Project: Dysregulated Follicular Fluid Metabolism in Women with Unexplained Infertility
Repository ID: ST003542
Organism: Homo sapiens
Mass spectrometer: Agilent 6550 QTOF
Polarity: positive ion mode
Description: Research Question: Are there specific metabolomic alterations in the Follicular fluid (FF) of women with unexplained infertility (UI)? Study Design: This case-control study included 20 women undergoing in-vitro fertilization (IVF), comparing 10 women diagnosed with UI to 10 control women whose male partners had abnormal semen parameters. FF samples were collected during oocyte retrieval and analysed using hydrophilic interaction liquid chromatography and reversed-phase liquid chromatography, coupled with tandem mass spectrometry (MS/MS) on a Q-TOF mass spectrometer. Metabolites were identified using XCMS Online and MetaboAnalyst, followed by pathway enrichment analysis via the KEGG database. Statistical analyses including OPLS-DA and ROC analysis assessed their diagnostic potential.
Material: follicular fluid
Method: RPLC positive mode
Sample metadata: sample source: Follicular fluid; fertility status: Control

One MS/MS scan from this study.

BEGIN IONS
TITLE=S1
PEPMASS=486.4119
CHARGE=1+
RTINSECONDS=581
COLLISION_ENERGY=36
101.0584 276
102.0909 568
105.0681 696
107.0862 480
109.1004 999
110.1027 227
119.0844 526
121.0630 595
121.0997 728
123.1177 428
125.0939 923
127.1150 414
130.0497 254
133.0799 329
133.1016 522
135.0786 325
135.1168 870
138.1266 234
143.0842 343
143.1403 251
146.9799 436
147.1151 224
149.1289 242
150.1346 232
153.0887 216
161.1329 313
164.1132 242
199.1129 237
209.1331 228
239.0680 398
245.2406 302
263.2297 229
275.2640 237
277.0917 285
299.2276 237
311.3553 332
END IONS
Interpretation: By mass alone: 143.0842 C11H11+, 138.1266 C9H16N+, 119.0844 C9H11+, 109.1004 C8H13+, 102.0909 C5H12NO+.
